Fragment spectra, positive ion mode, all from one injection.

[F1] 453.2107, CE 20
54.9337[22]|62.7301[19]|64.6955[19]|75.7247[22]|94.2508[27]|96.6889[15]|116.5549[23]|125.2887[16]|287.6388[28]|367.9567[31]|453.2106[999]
The ion is C18H38KO10+. This ion alone may not settle the call.

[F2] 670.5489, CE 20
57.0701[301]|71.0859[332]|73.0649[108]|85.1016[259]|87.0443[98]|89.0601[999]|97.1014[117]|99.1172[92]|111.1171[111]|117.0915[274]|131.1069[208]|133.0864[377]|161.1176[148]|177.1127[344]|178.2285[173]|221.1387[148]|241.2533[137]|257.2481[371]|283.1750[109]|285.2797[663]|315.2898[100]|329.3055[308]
Ion C35H76NO10+, likely [M+NH4]+ of C35H72O10; structure open. Likely class: Organooxygen compounds.
Chance of each structure for C35H72O10 [M+NH4]+: CCCCCCCCCCCCOCC(C)OCC(C)OCC(C)OCC(C)OCC(C)OCCOCCOCCOCCO (0.07); CCCCCCCCCCCCOCCOCCOCCOCCOCCOCCOCCOCCOCCOCCCCC (0.07); CCCCCCCCCCCCOCCOCCOCCOCCOC(C)COC(C)COC(C)COC(C)COC(C)CO (0.05); CCCCCCCCCCCCOCCOCCOCCOCCOCCOCCOCCOCCOCCOCC(C)CC (0.05); not listed (0.76)
Peaks: 57.0701 = C4H9+; 71.0859 = C5H11+; 73.0649 = C4H9O+; 85.1016 = C6H13+; 87.0443 = C4H7O2+; 97.1014 = C7H13+; 99.1172 = C7H15+; 111.1171 = C8H15+; 117.0915 = C6H13O2+; 131.1069 = C7H15O2+; 161.1176 = C8H17O3+; 241.2533 = C16H33O+; 257.2481 = C16H33O2+; 283.1750 = C12H27O7+; 285.2797 = C18H37O2+; 315.2898 = C19H39O3+; 329.3055 = C20H41O3+

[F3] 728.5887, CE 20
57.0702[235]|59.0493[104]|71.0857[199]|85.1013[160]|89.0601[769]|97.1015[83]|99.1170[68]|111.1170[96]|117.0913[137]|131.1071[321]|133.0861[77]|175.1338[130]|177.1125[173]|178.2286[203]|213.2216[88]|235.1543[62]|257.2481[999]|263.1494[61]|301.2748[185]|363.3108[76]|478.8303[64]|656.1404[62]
[M+NH4]+ of C38H78O11; a weak lead is CCCCCCCCCCCCOCC(C)OCC(C)OCC(C)OCC(C)OCC(C)OCC(C)OCCOCCOCCOCCO or something close to it. Likely class: Organooxygen compounds.
Peaks: 57.0702 = C4H9+; 59.0493 = C3H7O+; 71.0857 = C5H11+; 85.1013 = C6H13+; 97.1015 = C7H13+; 99.1170 = C7H15+; 111.1170 = C8H15+; 117.0913 = C6H13O2+; 131.1071 = C7H15O2+; 175.1338 = C9H19O3+; 213.2216 = C14H29O+; 235.1543 = C11H23O5+; 257.2481 = C16H33O2+; 263.1494 = C12H23O6+; 301.2748 = C18H37O3+; 363.3108 = C20H43O5+

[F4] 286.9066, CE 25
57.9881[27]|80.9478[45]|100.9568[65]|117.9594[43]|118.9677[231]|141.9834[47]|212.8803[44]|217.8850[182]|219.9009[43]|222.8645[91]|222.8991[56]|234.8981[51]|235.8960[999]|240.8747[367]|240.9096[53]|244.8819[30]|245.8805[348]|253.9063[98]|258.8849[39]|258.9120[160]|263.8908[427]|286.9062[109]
Likely inorganic or metal-containing ion.

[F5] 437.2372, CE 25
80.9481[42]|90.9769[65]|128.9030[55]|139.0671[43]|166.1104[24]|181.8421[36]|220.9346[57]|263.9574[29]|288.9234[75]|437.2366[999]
The ion is C18H38NaO10+. This ion alone may not settle the call.

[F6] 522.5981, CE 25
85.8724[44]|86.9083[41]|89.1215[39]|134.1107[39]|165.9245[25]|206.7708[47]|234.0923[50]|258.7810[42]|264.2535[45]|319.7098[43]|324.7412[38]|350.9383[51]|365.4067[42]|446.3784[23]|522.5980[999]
Best ion formula, uncertain: C36H76N+. A better scan would help confirm this.

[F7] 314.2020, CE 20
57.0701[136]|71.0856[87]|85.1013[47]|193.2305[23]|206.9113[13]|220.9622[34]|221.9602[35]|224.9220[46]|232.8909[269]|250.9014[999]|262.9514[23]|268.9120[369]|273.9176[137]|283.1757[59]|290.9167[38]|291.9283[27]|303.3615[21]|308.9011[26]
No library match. Formula: undetermined. Low-mass fragments fit 71.0856 C5H11+, 57.0701 C4H9+.

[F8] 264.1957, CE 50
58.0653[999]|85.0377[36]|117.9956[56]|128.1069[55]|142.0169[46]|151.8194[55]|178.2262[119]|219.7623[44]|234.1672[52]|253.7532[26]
Ion C16H26NO2+, likely [M+H]+ of C16H25NO2; structure open.
Chance of each structure for C16H25NO2 [M+H]+: Tramadol, COc1cccc(C2(O)CCCCC2CN(C)C)c1 (0.13); not listed (0.87)
Peaks: 58.0653 = C3H8N+; 128.1069 = C7H14NO+ (C9H12O lost)

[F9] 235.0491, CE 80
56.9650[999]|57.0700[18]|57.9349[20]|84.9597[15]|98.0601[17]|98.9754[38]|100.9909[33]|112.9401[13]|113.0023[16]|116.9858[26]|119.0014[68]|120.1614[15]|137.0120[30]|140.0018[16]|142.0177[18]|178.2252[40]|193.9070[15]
Likely calcium adduct ion: CaC7H15O6+.

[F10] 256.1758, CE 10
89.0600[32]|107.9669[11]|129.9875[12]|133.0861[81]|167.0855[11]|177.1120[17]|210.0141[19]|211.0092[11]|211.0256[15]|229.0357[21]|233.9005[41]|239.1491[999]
[M+NH4]+ of C10H22O6, probably pentaethylene glycol, OCCOCCOCCOCCOCCO. Likely class: Organooxygen compounds.
Chance of each structure for C10H22O6 [M+NH4]+: pentaethylene glycol, OCCOCCOCCOCCOCCO (0.89); not listed (0.11)
Peaks: 133.0861 = C6H13O3+ from *CCOCCOCCO; 239.1491 = C10H23O6+ (NH3 lost)

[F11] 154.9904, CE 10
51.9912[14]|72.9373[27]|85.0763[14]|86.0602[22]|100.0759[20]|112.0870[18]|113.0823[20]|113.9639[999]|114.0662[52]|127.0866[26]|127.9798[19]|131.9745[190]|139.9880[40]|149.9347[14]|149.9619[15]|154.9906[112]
Likely inorganic or metal-containing ion.

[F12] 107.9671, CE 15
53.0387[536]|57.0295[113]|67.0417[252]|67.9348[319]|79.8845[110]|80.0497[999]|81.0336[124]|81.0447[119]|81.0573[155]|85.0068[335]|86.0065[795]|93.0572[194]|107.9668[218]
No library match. Formula: undetermined.

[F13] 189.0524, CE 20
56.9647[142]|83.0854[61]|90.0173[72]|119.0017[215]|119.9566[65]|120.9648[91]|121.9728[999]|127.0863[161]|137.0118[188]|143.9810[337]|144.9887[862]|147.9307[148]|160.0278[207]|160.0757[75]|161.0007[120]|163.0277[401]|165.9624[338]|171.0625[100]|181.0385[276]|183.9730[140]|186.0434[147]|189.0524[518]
Best ion formula, uncertain: C6H14KO4+. This ion alone may not settle the call.

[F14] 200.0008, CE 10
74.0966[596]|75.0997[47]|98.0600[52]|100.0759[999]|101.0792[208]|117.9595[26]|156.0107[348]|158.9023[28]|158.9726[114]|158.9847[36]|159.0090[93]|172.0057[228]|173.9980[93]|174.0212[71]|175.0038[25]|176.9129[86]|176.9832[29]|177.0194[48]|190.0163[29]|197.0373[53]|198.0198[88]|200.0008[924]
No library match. Formula: undetermined. Precursor loses CO to 172.0057, CO2 to 156.0107.

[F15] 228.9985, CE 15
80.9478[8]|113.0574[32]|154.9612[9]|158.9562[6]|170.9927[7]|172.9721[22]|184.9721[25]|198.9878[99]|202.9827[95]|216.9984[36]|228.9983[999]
Likely inorganic or metal-containing ion.

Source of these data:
Species named by the depositors: Homo sapiens
Dataset: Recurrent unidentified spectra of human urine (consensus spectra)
